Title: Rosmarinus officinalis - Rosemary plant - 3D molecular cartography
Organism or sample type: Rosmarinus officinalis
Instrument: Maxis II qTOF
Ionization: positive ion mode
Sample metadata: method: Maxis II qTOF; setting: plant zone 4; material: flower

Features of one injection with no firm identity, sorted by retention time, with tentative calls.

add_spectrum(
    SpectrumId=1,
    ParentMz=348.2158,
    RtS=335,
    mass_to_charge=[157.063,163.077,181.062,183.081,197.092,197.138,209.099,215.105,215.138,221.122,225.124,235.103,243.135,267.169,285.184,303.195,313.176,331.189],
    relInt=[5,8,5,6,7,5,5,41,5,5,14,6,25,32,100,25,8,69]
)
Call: Best ion formula, uncertain: C20H30NO4+. This ion alone may not settle the call.
Annotated peaks: 183.081 C13H11O+ | 215.105 C14H15O2+ | 285.184 C19H25O2+ (loss of CH5NO2) | 303.195 C19H27O3+ (loss of CH3NO) | 331.189 C20H27O4+ (loss of NH3)

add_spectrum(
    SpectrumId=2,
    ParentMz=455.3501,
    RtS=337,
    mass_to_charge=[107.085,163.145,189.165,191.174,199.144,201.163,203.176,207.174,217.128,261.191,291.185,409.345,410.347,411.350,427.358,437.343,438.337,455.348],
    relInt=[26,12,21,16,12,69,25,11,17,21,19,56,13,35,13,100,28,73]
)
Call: Mass differences fit CH2O2 to 409.345. Tentative formulas, best first: C30H47O3+ (48% of fragment height). Assuming C30H47O3+: fragments: 437.343 C30H45O2+, 427.358 C29H47O2+, 409.345 C29H45O+, 207.174 C14H23O+, 201.163 C15H21+, 189.165 C14H21+, 107.085 C8H11+. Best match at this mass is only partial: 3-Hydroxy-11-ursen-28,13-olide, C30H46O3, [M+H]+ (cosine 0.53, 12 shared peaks).

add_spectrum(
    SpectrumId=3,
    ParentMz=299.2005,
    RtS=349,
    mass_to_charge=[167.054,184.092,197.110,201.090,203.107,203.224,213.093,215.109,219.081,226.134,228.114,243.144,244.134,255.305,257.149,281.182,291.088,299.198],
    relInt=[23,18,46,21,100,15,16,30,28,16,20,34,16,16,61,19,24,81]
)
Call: Best ion formula, uncertain: C20H27O2+.

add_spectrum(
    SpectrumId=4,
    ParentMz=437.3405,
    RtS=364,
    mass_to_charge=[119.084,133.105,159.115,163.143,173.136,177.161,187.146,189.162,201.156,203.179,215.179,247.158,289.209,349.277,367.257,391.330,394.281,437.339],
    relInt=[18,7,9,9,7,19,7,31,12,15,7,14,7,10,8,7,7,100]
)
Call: Composition C30H45O2+; not identified further.

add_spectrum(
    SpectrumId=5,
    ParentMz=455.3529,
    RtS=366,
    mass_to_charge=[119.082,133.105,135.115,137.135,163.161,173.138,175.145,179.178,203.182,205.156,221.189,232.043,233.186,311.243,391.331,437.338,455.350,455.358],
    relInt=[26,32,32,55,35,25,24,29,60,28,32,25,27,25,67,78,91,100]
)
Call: Composition C30H47O3+; not identified further. Some main peaks are unassigned, so the spectrum may be mixed.

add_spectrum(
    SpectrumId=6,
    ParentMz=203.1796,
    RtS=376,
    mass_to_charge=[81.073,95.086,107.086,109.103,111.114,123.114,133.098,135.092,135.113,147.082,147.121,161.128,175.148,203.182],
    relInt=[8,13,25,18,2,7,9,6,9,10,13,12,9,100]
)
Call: Mass differences fit C2H4 to 175.148. Small ions: 107.086 C8H11+, 95.086 C7H11+.

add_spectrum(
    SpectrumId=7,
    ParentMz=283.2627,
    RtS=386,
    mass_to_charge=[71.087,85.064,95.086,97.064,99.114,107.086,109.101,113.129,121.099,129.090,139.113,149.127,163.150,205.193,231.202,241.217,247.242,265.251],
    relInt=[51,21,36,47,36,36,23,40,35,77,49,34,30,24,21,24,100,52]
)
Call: Composition C18H35O2+; not identified further.

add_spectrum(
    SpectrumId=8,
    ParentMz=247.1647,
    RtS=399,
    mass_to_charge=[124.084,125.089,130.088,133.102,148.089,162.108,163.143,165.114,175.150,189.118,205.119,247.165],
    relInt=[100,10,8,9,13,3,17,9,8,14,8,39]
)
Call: Best ion formula, uncertain: C12H19N6+. This scan alone may not settle the call. Some main peaks are unassigned, so the spectrum may be mixed.

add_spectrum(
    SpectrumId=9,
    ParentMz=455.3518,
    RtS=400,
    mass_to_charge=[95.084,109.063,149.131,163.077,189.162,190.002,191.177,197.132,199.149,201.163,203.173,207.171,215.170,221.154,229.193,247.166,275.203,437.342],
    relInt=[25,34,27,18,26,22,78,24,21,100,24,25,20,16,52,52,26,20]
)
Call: Composition C30H47O3+; not identified further. This scan alone may not settle the call.

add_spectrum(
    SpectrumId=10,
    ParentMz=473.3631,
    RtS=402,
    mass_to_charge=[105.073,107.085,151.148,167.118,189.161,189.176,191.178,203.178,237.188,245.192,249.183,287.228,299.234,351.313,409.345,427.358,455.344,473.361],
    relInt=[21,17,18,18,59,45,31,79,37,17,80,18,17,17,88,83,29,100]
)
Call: Composition C30H49O4+; not identified further.

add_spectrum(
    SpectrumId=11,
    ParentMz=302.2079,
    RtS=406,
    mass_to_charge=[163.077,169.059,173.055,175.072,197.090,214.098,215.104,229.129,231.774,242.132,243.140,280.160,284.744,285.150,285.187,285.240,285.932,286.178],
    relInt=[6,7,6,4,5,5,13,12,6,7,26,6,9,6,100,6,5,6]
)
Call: Best ion formula, uncertain: C14H28N3O4+. This spectrum alone may not be enough to confirm it. Some main peaks are unassigned, so the spectrum may be mixed.

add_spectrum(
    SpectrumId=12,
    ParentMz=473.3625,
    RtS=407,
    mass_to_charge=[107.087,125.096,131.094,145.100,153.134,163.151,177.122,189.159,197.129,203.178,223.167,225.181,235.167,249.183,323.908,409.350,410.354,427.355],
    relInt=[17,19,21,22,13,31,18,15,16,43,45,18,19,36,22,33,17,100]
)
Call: Composition C30H49O4+; not identified further. This scan alone may not settle the call.

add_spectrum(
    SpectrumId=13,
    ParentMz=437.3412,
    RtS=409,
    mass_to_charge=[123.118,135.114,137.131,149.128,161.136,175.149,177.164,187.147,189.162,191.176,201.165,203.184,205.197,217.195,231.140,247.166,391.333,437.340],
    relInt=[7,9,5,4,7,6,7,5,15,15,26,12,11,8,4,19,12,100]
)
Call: Composition C30H45O2+; not identified further.

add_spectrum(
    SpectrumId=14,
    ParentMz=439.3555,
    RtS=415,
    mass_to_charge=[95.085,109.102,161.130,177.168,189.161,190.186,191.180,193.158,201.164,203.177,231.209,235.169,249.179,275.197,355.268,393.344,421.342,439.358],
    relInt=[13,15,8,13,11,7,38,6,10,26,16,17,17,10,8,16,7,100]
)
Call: Composition C30H47O2+; not identified further.

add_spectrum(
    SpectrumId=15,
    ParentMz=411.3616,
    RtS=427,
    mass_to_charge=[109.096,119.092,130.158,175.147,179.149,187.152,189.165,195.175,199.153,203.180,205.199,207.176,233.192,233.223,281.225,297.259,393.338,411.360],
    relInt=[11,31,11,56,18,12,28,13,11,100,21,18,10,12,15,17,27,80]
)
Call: Best ion formula, uncertain: C29H47O+.
Annotated peaks: 175.147 C13H19+ | 189.165 C14H21+ | 195.175 C13H23O+ | 203.180 C15H23+ | 281.225 C21H29+ | 297.259 C22H33+ | 411.360 precursor
Possible structures for C29H46O [M+H]+ (probability): CC1(C)CCC2CCC3(C)C(=CCC4C5(C)CCC(=O)C(C)(C)C5CCC43C)C2C1: 21% | CC(=CCCC1=C(C)CCC2=C1CC(C)(C)CC2)CCC=C(C)CCC1OC1(C)C: 8% | CC1(C)CCC2=C(C1)C1CCC3C4(C)CCC(=O)C(C)(C)C4CCC3(C)C1(C)CC2: 7% | not listed: 64%

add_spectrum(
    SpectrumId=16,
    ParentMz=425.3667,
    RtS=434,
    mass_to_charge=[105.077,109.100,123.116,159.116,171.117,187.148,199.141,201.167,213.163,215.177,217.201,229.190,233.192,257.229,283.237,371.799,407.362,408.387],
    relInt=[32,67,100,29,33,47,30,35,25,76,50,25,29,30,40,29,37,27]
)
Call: Small ions: 171.117 C13H15+, 123.116 C9H15+.

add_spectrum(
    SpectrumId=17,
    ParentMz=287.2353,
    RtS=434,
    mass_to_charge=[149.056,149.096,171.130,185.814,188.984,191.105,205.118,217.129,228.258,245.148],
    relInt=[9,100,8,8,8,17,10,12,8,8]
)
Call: Likely formula C20H30O ([M+H]+, ion C20H31O+). This scan alone may not settle the call.
Annotated peaks: 149.096 C10H13O+
Possible structures for C20H30O [M+H]+ (probability): 14-Isopropylpodocarpa-8,11,13-trien-13-ol, CC(C)c1c(O)ccc2c1CCC1C(C)(C)CCCC21C: 28% | not listed: 72%

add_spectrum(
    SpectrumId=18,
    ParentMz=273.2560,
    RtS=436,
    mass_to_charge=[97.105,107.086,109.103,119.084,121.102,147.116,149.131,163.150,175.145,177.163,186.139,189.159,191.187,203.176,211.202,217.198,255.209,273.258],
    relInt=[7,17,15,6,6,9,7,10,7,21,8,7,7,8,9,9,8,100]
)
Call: Best ion formula, uncertain: C20H33+.

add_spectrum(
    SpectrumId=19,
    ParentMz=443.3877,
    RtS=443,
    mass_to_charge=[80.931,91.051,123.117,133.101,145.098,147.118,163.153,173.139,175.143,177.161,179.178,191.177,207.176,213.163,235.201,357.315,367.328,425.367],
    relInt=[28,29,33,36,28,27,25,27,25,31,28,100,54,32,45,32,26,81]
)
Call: Small ions: 173.139 C7H17N4O+, 133.101 C10H13+, 123.117 C9H15+.

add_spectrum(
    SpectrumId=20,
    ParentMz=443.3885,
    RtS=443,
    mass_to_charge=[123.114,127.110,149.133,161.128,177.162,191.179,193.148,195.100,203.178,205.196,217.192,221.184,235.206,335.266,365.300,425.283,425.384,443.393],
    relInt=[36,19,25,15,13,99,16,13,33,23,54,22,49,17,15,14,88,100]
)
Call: Small ions: 149.133 C11H17+.

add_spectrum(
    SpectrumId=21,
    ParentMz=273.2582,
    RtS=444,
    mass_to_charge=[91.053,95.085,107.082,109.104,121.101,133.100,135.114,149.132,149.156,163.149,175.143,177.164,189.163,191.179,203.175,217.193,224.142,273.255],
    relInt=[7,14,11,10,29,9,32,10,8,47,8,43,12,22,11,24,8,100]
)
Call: Composition C20H33+; not identified further.

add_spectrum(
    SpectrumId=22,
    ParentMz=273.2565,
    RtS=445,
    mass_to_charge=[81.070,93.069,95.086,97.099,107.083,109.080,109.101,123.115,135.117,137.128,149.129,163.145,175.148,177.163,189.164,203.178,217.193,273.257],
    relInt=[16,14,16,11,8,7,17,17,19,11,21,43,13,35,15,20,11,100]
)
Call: Composition C20H33+; not identified further. This scan alone may not settle the call.

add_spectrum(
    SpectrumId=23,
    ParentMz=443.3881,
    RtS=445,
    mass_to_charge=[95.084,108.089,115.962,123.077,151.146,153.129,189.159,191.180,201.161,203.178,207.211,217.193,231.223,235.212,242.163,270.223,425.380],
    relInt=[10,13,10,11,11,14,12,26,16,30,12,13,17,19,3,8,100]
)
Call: Likely formula C30H50O2 ([M+H]+, ion C30H51O2+). Class: Prenol lipids.
Annotated peaks: 191.180 C14H23+ | 203.178 C15H23+ | 207.211 C15H27+ | 425.380 C30H49O+ (loss of H2O)
Possible structures for C30H50O2 [M+H]+ (probability): Betulin, C=C(C)C1CCC2(CO)CCC3(C)C(CCC4C5(C)CCC(O)C(C)(C)C5CCC43C)C12: 6% | Faradiol, CC1=CCC2(C)C(O)CC3(C)C(CCC4C5(C)CCC(O)C(C)(C)C5CCC43C)C2C1C: 5% | Arnidiol, C=C1CCC2(C)C(O)CC3(C)C(CCC4C5(C)CCC(O)C(C)(C)C5CCC43C)C2C1C: 4% | Sophoradiol, CC1(C)CC(O)C2(C)CCC3(C)C(=CCC4C5(C)CCC(O)C(C)(C)C5CCC43C)C2C1: 3% | not listed: 82%

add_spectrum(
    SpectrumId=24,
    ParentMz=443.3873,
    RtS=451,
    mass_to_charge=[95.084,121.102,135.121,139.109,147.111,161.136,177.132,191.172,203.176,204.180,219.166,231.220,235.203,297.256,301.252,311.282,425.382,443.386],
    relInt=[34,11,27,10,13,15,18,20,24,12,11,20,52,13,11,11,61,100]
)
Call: Likely formula C30H50O2 ([M+H]+, ion C30H51O2+).

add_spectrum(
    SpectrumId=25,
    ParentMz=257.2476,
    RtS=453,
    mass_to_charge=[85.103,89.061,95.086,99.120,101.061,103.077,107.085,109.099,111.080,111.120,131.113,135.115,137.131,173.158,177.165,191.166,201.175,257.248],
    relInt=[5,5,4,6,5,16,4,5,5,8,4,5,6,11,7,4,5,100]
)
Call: Composition C16H33O2+; not identified further. This scan alone may not settle the call.
